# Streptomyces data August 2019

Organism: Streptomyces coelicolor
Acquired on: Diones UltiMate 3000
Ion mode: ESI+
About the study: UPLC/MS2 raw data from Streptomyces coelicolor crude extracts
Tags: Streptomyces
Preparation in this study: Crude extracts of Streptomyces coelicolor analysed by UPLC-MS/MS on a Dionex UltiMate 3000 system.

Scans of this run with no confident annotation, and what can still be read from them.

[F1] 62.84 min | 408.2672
**Major (30-100%)** 408.2652 [C25H34N3O2+ precursor]
**Moderate (5-30%)** 161.0709 [C9H9N2O+], 376.2372 [C24H30N3O+ (CH4O lost)], 393.2403 [C24H31N3O2+•]
**Minor (0-5%)** 60.0335, 187.0063, 334.8976, 404.3724
ID: Likely formula C25H33N3O2 ([M+H]+, ion C25H34N3O2+). A better scan would help confirm this. Confidence 0.71.
Structure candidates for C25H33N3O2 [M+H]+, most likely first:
  Premarineosin A, COC1=CC(c2ccc[nH]2)=NC12OC(C)CC1CCCCCCCc3ccc([nH]3)C12 (27%)
  COC1=CC(c2ccc[nH]2)=NC1=Cc1ccc(CCCCCCCCCC(C)=O)[nH]1 (5%)
  other (68%)

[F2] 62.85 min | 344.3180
**Major (30-100%)** 87.0448 [C4H7O2+], 284.2951 [C18H38NO+ (C2H4O2 lost)], 344.3163 [C20H42NO3+ precursor]
**Minor (0-5%)** 159.1169 [C12H15+ (C8H27NO3 lost)], 258.2818
ID: Likely formula C20H41NO3 ([M+H]+, ion C20H42NO3+). Confidence 0.89.
Structure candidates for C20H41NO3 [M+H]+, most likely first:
  CCCCCCCCCCCCCCN(CCO)CCOC(C)=O (in silico) (19%)
  other (81%)

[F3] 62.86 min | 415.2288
**Major (30-100%)** 234.1856 [C15H24NO+ (C5H11NO4S lost)], 252.1959 [C15H26NO2+ (C5H9NO3S lost)]
**Moderate (5-30%)** 110.0606 [C6H8NO+], 136.0762 [C8H10NO+], 189.1638 [C14H21+], 206.1911 [C14H24N+], 207.1742 [C14H23O+], 209.1901 [C14H25O+], 217.1591 [C15H21O+ (C5H14N2O4S lost)], 235.1696 [C15H23O2+ (C5H12N2O3S lost)]
ID: Tentative composition C20H35N2O5S+. Confidence 0.71.

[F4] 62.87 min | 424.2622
**Major (30-100%)** 392.2334 [C24H30N3O2+ (CH4O lost)], 406.2490 [C25H32N3O2+ (H2O lost)], 424.2599 [C25H34N3O3+ precursor]
**Moderate (5-30%)** 95.9890, 162.0790, 237.7468, 316.1893, 354.1898, 391.2256 [C24H29N3O2+•]
**Minor (0-5%)** 69.9874
ID: [M+H]+ of C25H33N3O3; probably COC1=CC(c2ccc[nH]2)=NC1=Cc1ccc(CCCCCCCCCCC(=O)O)[nH]1 or a near isomer. Confidence 0.71.
Structure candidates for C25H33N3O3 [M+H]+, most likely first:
  COC1=CC(c2ccc[nH]2)=NC1=Cc1ccc(CCCCCCCCCCC(=O)O)[nH]1 (71%)
  other (29%)

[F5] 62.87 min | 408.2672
**Major (30-100%)** 161.0711 [C9H9N2O+], 408.2645 [C25H34N3O2+ precursor]
**Moderate (5-30%)** 376.2382 [C24H30N3O+ (CH4O lost)]
**Minor (0-5%)** 85.8743, 107.0412, 163.0627, 206.8528, 282.1423 [C22H18+•], 308.9887
ID: Tentative composition C25H34N3O2+. Confidence 0.51.
Structure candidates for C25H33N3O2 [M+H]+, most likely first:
  CCC(O)CC1CCCCCCc2cc1c(C=C1N=C(c3ccc[nH]3)C=C1OC)[nH]2 (20%)
  other (80%)

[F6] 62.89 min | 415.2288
**Major (30-100%)** 234.1854 [C15H24NO+ (C5H11NO4S lost)], 252.1957 [C15H26NO2+ (C5H9NO3S lost)]
**Moderate (5-30%)** 110.0606 [C6H8NO+], 136.0760 [C8H10NO+], 138.0918 [C8H12NO+], 189.1633 [C14H21+], 206.1907 [C14H24N+], 209.1885, 217.1594 [C15H21O+ (C5H14N2O4S lost)], 235.1699 [C15H23O2+ (C5H12N2O3S lost)]
ID: Tentative composition C20H35N2O5S+. Confidence 0.71.

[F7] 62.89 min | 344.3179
**Major (30-100%)** 87.0449 [C4H7O2+], 284.2947 [C18H38NO+ (C2H4O2 lost)], 344.3159 [C20H42NO3+ precursor]
**Minor (0-5%)** 59.0501 [C3H7O+], 258.2805 [C16H36NO+ (C4H6O2 lost)]
ID: Likely formula C20H41NO3 ([M+H]+, ion C20H42NO3+). Confidence 0.88.
Structure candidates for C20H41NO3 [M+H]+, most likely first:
  CCCCCCCCCCCCCCN(CCO)CCOC(C)=O (in silico) (19%)
  other (81%)

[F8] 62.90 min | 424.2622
**Major (30-100%)** 392.2335 [C24H30N3O2+ (CH4O lost)], 406.2498 [C25H32N3O2+ (H2O lost)], 424.2596 [C25H34N3O3+ precursor]
**Moderate (5-30%)** 316.1917 [C19H26NO3+ (C6H8N2 lost)], 391.2247
**Minor (0-5%)** 236.2021 [C15H26NO+ (C10H8N2O2 lost)], 411.9055
ID: [M+H]+ of C25H33N3O3; probably COC1=CC(c2ccc[nH]2)=NC1=Cc1ccc(CCCCCCCCCCC(=O)O)[nH]1 or a near isomer. Confidence 0.72.
Structure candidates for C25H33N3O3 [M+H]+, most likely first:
  COC1=CC(c2ccc[nH]2)=NC1=Cc1ccc(CCCCCCCCCCC(=O)O)[nH]1 (72%)
  other (28%)

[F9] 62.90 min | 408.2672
**Major (30-100%)** 408.2652 [C25H34N3O2+ precursor]
**Moderate (5-30%)** 161.0716 [C9H9N2O+], 376.2393 [C24H30N3O+ (CH4O lost)]
**Minor (0-5%)** 55.9556, 57.9308, 69.9871, 135.1200, 323.7065, 391.2384 [C25H31N2O2+ (NH3 lost)], 393.2412 [C24H31N3O2+•]
ID: Likely formula C25H33N3O2 ([M+H]+, ion C25H34N3O2+). A better scan would help confirm this. Confidence 0.71.
Structure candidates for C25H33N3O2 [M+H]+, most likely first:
  Premarineosin A, COC1=CC(c2ccc[nH]2)=NC12OC(C)CC1CCCCCCCc3ccc([nH]3)C12 (27%)
  COC1=CC(c2ccc[nH]2)=NC1=Cc1ccc(CCCCCCCCCC(C)=O)[nH]1 (5%)
  other (68%)

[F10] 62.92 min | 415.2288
**Major (30-100%)** 234.1851 [C15H24NO+ (C5H11NO4S lost)], 252.1962 [C15H26NO2+ (C5H9NO3S lost)]
**Moderate (5-30%)** 108.0450 [C6H6NO+], 110.0605 [C6H8NO+], 138.0916 [C8H12NO+], 164.0381 [C5H10NO3S+], 189.1640 [C14H21+], 206.1912 [C14H24N+], 217.1597 [C15H21O+ (C5H14N2O4S lost)], 235.1696 [C15H23O2+ (C5H12N2O3S lost)]
ID: Likely formula C20H34N2O5S ([M+H]+, ion C20H35N2O5S+). Confidence 0.70.

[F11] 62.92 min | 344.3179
**Major (30-100%)** 87.0449 [C4H7O2+], 284.2948 [C18H38NO+ (C2H4O2 lost)], 344.3161 [C20H42NO3+ precursor]
ID: Likely formula C20H41NO3 ([M+H]+, ion C20H42NO3+). Confidence 0.89.
Structure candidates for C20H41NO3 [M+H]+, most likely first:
  CCCCCCCCCCCCCCN(CCO)CCOC(C)=O (in silico) (19%)
  other (81%)

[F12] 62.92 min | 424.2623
**Major (30-100%)** 392.2339 [C24H30N3O2+ (CH4O lost)], 406.2497 [C25H32N3O2+ (H2O lost)], 424.2619 [C25H34N3O3+ precursor]
**Moderate (5-30%)** 157.0077, 316.1909 [C19H26NO3+ (C6H8N2 lost)]
**Minor (0-5%)** 71.9162, 234.8896, 265.7553, 419.4470
ID: [M+H]+ of C25H33N3O3; probably COC1=CC(c2ccc[nH]2)=NC1=Cc1ccc(CCCCCCCCCCC(=O)O)[nH]1 or a near isomer. Confidence 0.71.
Structure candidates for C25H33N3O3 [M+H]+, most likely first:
  COC1=CC(c2ccc[nH]2)=NC1=Cc1ccc(CCCCCCCCCCC(=O)O)[nH]1 (71%)
  other (29%)

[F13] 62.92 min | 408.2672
**Major (30-100%)** 408.2647 [C25H34N3O2+ precursor]
**Moderate (5-30%)** 161.0713 [C9H9N2O+], 376.2389 [C24H30N3O+ (CH4O lost)]
**Minor (0-5%)** 393.2417 [C24H31N3O2+•]
ID: Likely formula C25H33N3O2 ([M+H]+, ion C25H34N3O2+). Confidence 0.76.
Structure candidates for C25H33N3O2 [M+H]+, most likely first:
  Premarineosin A, COC1=CC(c2ccc[nH]2)=NC12OC(C)CC1CCCCCCCc3ccc([nH]3)C12 (21%)
  COC1=CC(c2ccc[nH]2)=NC1=Cc1ccc(CCCCCCCCCC(C)=O)[nH]1 (6%)
  CCCCC1CCCCC(O)Cc2cc1c(C=C1N=C(c3ccc[nH]3)C=C1OC)[nH]2 (in silico) (3%)
  other (70%)

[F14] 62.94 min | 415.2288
**Major (30-100%)** 189.1641 [C14H21+], 234.1854 [C15H24NO+ (C5H11NO4S lost)], 252.1961 [C15H26NO2+ (C5H9NO3S lost)]
**Moderate (5-30%)** 110.0605 [C6H8NO+], 122.0276 [C3H8NO2S+], 136.0762 [C8H10NO+], 206.1907 [C14H24N+], 207.1749 [C14H23O+], 217.1589 [C15H21O+ (C5H14N2O4S lost)], 235.1696 [C15H23O2+ (C5H12N2O3S lost)]
ID: Tentative composition C20H35N2O5S+. Confidence 0.71.

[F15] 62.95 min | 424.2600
**Major (30-100%)** 392.2335 [C24H30N3O2+ (CH4O lost)], 406.2498 [C25H32N3O2+ (H2O lost)], 424.2623 [C25H34N3O3+ precursor]
**Moderate (5-30%)** 316.1906 [C19H26NO3+ (C6H8N2 lost)], 391.2229
**Minor (0-5%)** 61.0697, 292.7038
ID: [M+H]+ of C25H33N3O3; probably COC1=CC(c2ccc[nH]2)=NC1=Cc1ccc(CCCCCCCCCCC(=O)O)[nH]1 or a near isomer. Confidence 0.72.
Structure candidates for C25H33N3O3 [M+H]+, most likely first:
  COC1=CC(c2ccc[nH]2)=NC1=Cc1ccc(CCCCCCCCCCC(=O)O)[nH]1 (72%)
  other (28%)

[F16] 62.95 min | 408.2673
**Major (30-100%)** 408.2647 [C25H34N3O2+ precursor]
**Moderate (5-30%)** 161.0715 [C9H9N2O+], 376.2382 [C24H30N3O+ (CH4O lost)]
**Minor (0-5%)** 94.1306, 100.9265, 153.9457, 393.8749
ID: Likely formula C25H33N3O2 ([M+H]+, ion C25H34N3O2+). A better scan would help confirm this. Confidence 0.71.
Structure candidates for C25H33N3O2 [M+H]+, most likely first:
  Premarineosin A, COC1=CC(c2ccc[nH]2)=NC12OC(C)CC1CCCCCCCc3ccc([nH]3)C12 (27%)
  COC1=CC(c2ccc[nH]2)=NC1=Cc1ccc(CCCCCCCCCC(C)=O)[nH]1 (5%)
  other (68%)

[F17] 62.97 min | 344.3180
**Major (30-100%)** 87.0448 [C4H7O2+], 284.2948 [C18H38NO+ (C2H4O2 lost)], 344.3160 [C20H42NO3+ precursor]
ID: Likely formula C20H41NO3 ([M+H]+, ion C20H42NO3+). Confidence 0.90.
Structure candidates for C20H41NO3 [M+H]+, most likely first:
  CCCCCCCCCCCCCCN(CCO)CCOC(C)=O (in silico) (19%)
  other (81%)

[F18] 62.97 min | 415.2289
**Major (30-100%)** 234.1852 [C15H24NO+ (C5H11NO4S lost)], 252.1957 [C15H26NO2+ (C5H9NO3S lost)]
**Moderate (5-30%)** 108.0451 [C6H6NO+], 119.0856 [C9H11+], 122.0278 [C3H8NO2S+], 138.0915 [C8H12NO+], 189.1640 [C14H21+], 206.1910 [C14H24N+], 217.1590 [C15H21O+ (C5H14N2O4S lost)], 235.1699 [C15H23O2+ (C5H12N2O3S lost)]
ID: Tentative composition C20H35N2O5S+. Confidence 0.71.

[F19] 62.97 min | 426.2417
**Major (30-100%)** 161.0711 [C9H9N2O+], 163.0506 [C8H7N2O2+], 187.0501 [C10H7N2O2+], 205.0607 [C10H9N2O3+]
**Moderate (5-30%)** 135.0555 [C7H7N2O+], 177.0661 [C9H9N2O2+], 222.1850 [C14H24NO+], 248.2004 [C16H26NO+ (C8H6N2O3 lost)], 377.2219
**Minor (0-5%)** 192.1387 [C12H18NO+]
ID: Likely formula C24H31N3O4 ([M+H]+, ion C24H32N3O4+). Confidence 0.76.

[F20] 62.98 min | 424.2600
**Major (30-100%)** 392.2327 [C24H30N3O2+ (CH4O lost)], 406.2492 [C25H32N3O2+ (H2O lost)], 424.2617 [C25H34N3O3+ precursor]
**Moderate (5-30%)** 298.8821, 316.1919 [C19H26NO3+ (C6H8N2 lost)], 391.2273 [C24H29N3O2+•]
**Minor (0-5%)** 70.8967, 71.0264, 281.1939
ID: [M+H]+ of C25H33N3O3; probably COC1=CC(c2ccc[nH]2)=NC1=Cc1ccc(CCCCCCCCCCC(=O)O)[nH]1 or a near isomer. Confidence 0.72.
Structure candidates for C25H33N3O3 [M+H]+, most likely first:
  COC1=CC(c2ccc[nH]2)=NC1=Cc1ccc(CCCCCCCCCCC(=O)O)[nH]1 (72%)
  other (28%)

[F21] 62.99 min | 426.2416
**Major (30-100%)** 161.0711 [C9H9N2O+], 163.0503 [C8H7N2O2+], 187.0504 [C10H7N2O2+], 205.0608 [C10H9N2O3+]
**Moderate (5-30%)** 135.0556 [C7H7N2O+], 177.0666 [C9H9N2O2+], 192.1390 [C12H18NO+], 222.1854 [C14H24NO+], 248.2007 [C16H26NO+ (C8H6N2O3 lost)]
ID: Likely formula C24H31N3O4 ([M+H]+, ion C24H32N3O4+). Confidence 0.76.

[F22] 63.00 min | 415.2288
**Major (30-100%)** 234.1853 [C15H24NO+ (C5H11NO4S lost)], 252.1964 [C15H26NO2+ (C5H9NO3S lost)]
**Moderate (5-30%)** 119.0869, 136.0766 [C8H10NO+], 138.0923 [C8H12NO+], 189.1647 [C14H21+], 206.1900 [C14H24N+], 209.1904 [C14H25O+], 217.1601 [C15H21O+ (C5H14N2O4S lost)], 235.1707 [C15H23O2+ (C5H12N2O3S lost)]
ID: Tentative composition C20H35N2O5S+. Confidence 0.71.

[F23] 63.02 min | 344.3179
**Major (30-100%)** 87.0448 [C4H7O2+], 284.2946 [C18H38NO+ (C2H4O2 lost)], 344.3160 [C20H42NO3+ precursor]
**Moderate (5-30%)** 258.2794 [C16H36NO+ (C4H6O2 lost)]
**Minor (0-5%)** 59.0502 [C3H7O+]
ID: Likely formula C20H41NO3 ([M+H]+, ion C20H42NO3+). Confidence 0.89.
Structure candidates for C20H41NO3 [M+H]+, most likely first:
  CCCCCCCCCCCCCCN(CCO)CCOC(C)=O (in silico) (19%)
  other (81%)

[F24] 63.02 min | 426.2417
**Major (30-100%)** 161.0711 [C9H9N2O+], 163.0506 [C8H7N2O2+], 187.0505 [C10H7N2O2+], 205.0607 [C10H9N2O3+]
**Moderate (5-30%)** 177.0662 [C9H9N2O2+], 204.0768 [C10H10N3O2+], 222.1856 [C14H24NO+], 248.2002 [C16H26NO+ (C8H6N2O3 lost)]
**Minor (0-5%)** 135.0553 [C7H7N2O+], 192.1382 [C12H18NO+]
ID: Likely formula C24H31N3O4 ([M+H]+, ion C24H32N3O4+). Confidence 0.76.

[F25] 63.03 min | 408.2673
**Major (30-100%)** 408.2645 [C25H34N3O2+ precursor]
**Moderate (5-30%)** 161.0711 [C9H9N2O+], 376.2375 [C24H30N3O+ (CH4O lost)]
**Minor (0-5%)** 175.1774, 183.1275, 393.2391
ID: Likely formula C25H33N3O2 ([M+H]+, ion C25H34N3O2+). Confidence 0.75.
Structure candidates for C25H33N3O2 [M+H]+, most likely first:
  Premarineosin A, COC1=CC(c2ccc[nH]2)=NC12OC(C)CC1CCCCCCCc3ccc([nH]3)C12 (20%)
  COC1=CC(c2ccc[nH]2)=NC1=Cc1ccc(CCCCCCCCCC(C)=O)[nH]1 (6%)
  CCCCC1CCCCC(O)Cc2cc1c(C=C1N=C(c3ccc[nH]3)C=C1OC)[nH]2 (in silico) (3%)
  other (71%)

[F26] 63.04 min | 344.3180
**Major (30-100%)** 87.0449 [C4H7O2+], 284.2943 [C18H38NO+ (C2H4O2 lost)], 344.3162 [C20H42NO3+ precursor]
**Minor (0-5%)** 59.0501 [C3H7O+]
ID: Likely formula C20H41NO3 ([M+H]+, ion C20H42NO3+). Confidence 0.89.
Structure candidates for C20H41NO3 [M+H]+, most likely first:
  CCCCCCCCCCCCCCN(CCO)CCOC(C)=O (in silico) (19%)
  other (81%)

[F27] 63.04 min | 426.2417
**Major (30-100%)** 161.0710 [C9H9N2O+], 163.0504 [C8H7N2O2+], 187.0503 [C10H7N2O2+], 205.0610 [C10H9N2O3+]
**Moderate (5-30%)** 135.0555 [C7H7N2O+], 177.0660 [C9H9N2O2+], 204.0777 [C10H10N3O2+], 222.1860 [C14H24NO+], 248.2011 [C16H26NO+ (C8H6N2O3 lost)]
**Minor (0-5%)** 192.1383 [C12H18NO+]
ID: Likely formula C24H31N3O4 ([M+H]+, ion C24H32N3O4+). Confidence 0.76.

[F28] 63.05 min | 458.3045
**Major (30-100%)** 204.1132 [C11H14N3O+], 458.3029 [C26H40N3O4+ precursor]
**Moderate (5-30%)** 94.0297 [C5H4NO+], 206.0923 [C10H12N3O2+], 232.1073, 260.1027 [C13H14N3O3+ (C13H26O lost)], 408.2256
**Minor (0-5%)** 353.2934, 380.2326 [C23H30N3O2+ (C3H10O2 lost)]
ID: The ion is C26H40N3O4+. A better scan would help confirm this. Confidence 0.92.

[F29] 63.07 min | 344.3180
**Major (30-100%)** 87.0448 [C4H7O2+], 284.2948 [C18H38NO+ (C2H4O2 lost)], 344.3161 [C20H42NO3+ precursor]
**Minor (0-5%)** 232.2023, 258.2801 [C16H36NO+ (C4H6O2 lost)]
ID: Likely formula C20H41NO3 ([M+H]+, ion C20H42NO3+). Confidence 0.88.
Structure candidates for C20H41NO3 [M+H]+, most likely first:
  CCCCCCCCCCCCCCN(CCO)CCOC(C)=O (in silico) (19%)
  other (81%)

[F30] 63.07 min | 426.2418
**Major (30-100%)** 161.0710 [C9H9N2O+], 163.0500 [C8H7N2O2+], 187.0504 [C10H7N2O2+], 205.0612 [C10H9N2O3+], 248.2009 [C16H26NO+ (C8H6N2O3 lost)]
**Moderate (5-30%)** 177.0662 [C9H9N2O2+], 192.1391 [C12H18NO+], 222.1858 [C14H24NO+], 377.2209
ID: Likely formula C24H31N3O4 ([M+H]+, ion C24H32N3O4+). Confidence 0.76.

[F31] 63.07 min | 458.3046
**Major (30-100%)** 204.1135 [C11H14N3O+], 458.3018 [C26H40N3O4+ precursor]
**Moderate (5-30%)** 94.0297 [C5H4NO+], 206.0934 [C10H12N3O2+], 233.1164 [C12H15N3O2+•], 260.1034 [C13H14N3O3+ (C13H26O lost)], 380.2345 [C23H30N3O2+ (C3H10O2 lost)], 440.2933 [C26H38N3O3+ (H2O lost)]
**Minor (0-5%)** 105.0119, 106.1103
ID: The ion is C26H40N3O4+. A better scan would help confirm this. Confidence 0.91.

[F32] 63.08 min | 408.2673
**Major (30-100%)** 408.2652 [C25H34N3O2+ precursor]
**Moderate (5-30%)** 161.0717 [C9H9N2O+], 376.2386 [C24H30N3O+ (CH4O lost)]
**Minor (0-5%)** 116.0783, 175.0873 [C10H11N2O+], 287.1402, 401.9099
ID: Likely formula C25H33N3O2 ([M+H]+, ion C25H34N3O2+). Confidence 0.73.
Structure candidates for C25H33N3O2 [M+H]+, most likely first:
  Premarineosin A, COC1=CC(c2ccc[nH]2)=NC12OC(C)CC1CCCCCCCc3ccc([nH]3)C12 (20%)
  COC1=CC(c2ccc[nH]2)=NC1=Cc1ccc(CCCCCCCCCC(C)=O)[nH]1 (6%)
  CCCCC1CCCCC(O)Cc2cc1c(C=C1N=C(c3ccc[nH]3)C=C1OC)[nH]2 (in silico) (3%)
  other (71%)

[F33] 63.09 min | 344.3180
**Major (30-100%)** 87.0448 [C4H7O2+], 284.2945 [C18H38NO+ (C2H4O2 lost)], 344.3160 [C20H42NO3+ precursor]
**Minor (0-5%)** 59.0501 [C3H7O+], 258.2782
ID: Likely formula C20H41NO3 ([M+H]+, ion C20H42NO3+). Confidence 0.89.
Structure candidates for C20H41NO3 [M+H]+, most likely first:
  CCCCCCCCCCCCCCN(CCO)CCOC(C)=O (in silico) (19%)
  other (81%)

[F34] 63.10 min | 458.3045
**Major (30-100%)** 204.1137 [C11H14N3O+], 458.3026 [C26H40N3O4+ precursor]
**Moderate (5-30%)** 94.0298 [C5H4NO+], 206.0933 [C10H12N3O2+], 260.1029 [C13H14N3O3+ (C13H26O lost)], 440.2917 [C26H38N3O3+ (H2O lost)]
**Minor (0-5%)** 160.0867 [C9H10N3+], 315.1807, 334.1258, 380.2320
ID: The ion is C26H40N3O4+. A better scan would help confirm this. Confidence 0.94.
